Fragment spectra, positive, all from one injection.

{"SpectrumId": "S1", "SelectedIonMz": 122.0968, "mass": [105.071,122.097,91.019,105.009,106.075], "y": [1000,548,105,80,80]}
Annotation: Composition C8H12N+; not identified further. Likely class: Benzene and substituted derivatives. This scan alone may not settle the call. (p = 0.97). tR 48 s.
Peaks:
122.097 precursor
105.071 C8H9+ loss of NH3

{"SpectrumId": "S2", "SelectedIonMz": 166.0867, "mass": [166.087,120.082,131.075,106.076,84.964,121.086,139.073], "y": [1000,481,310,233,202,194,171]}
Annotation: Ion formula probably C9H12NO2+. This scan alone may not settle the call. tR 51 s.

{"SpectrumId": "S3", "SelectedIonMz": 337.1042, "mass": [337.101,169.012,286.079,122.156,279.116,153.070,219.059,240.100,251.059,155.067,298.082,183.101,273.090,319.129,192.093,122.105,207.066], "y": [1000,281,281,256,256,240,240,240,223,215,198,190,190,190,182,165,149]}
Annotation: Ion C18H18NaO5+, likely [M+Na]+ of C18H18O5; structure open. This ion alone may not settle the call. (p = 0.75). tR 52 s.
Peaks:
337.101 precursor
273.090 C17H14NaO2+ loss of CH2O2 + H2O
207.066 C11H11O4+
155.067 C6H12NaO3+
153.070 C12H9+

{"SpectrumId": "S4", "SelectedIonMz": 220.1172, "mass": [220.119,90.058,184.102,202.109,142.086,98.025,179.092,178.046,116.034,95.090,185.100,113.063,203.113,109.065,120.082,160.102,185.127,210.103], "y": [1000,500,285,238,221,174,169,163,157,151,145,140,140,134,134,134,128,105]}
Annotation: Composition C9H18NO5+; not identified further. tR 53 s.

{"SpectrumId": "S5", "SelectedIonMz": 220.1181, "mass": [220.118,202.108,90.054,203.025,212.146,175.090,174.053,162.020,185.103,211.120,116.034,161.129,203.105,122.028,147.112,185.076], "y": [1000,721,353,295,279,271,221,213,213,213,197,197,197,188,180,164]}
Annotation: Ion C9H18NO5+, likely [M+H]+ of C9H17NO5; structure open. tR 55 s.

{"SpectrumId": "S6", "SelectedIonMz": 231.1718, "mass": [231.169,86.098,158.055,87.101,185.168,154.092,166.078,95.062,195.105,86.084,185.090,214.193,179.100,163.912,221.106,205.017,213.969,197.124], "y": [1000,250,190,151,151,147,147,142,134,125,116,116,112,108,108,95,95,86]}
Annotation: Ion formula probably C11H23N2O3+. This scan alone may not settle the call. tR 61 s.

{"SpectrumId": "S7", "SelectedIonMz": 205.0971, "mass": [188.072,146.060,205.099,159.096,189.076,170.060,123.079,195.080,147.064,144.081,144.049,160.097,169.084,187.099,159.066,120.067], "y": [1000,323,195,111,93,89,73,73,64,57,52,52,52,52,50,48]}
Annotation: [M+H]+ of C11H12N2O2, probably Tryptophan, NC(Cc1c[nH]c2ccccc12)C(=O)O. Likely class: Indoles and derivatives. This scan alone may not settle the call. (p = 0.72). tR 65 s.
Possible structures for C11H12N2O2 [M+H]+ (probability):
Tryptophan, NC(Cc1c[nH]c2ccccc12)C(=O)O (72%)
not listed (28%)
Peaks:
205.099 precursor
188.072 C11H10NO2+ loss of NH3
170.060 C11H8NO+ loss of H2O + NH3
146.060 C9H8NO+ loss of C2H5NO
144.081 C10H10N+ loss of CH3NO2
123.079 C8H11O+ loss of C3H2N2O

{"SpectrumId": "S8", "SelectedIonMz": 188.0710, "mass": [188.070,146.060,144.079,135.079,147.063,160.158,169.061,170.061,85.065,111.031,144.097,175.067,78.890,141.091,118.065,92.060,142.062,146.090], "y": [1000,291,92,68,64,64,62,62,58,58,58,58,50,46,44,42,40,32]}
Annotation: Composition C11H10NO2+; not identified further. tR 66 s.

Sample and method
Species: Homo sapiens
Acquired on: maXis
Preparation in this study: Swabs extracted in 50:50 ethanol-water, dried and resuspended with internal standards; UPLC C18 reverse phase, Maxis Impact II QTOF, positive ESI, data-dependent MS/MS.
Sample metadata: clinical group: healthy; method: reverse phase C18, positive ESI, Maxis Impact II; time: Week 9; material: skin swab, armpit
Project: Lululemon clothes study
Tags: clothes, beauty
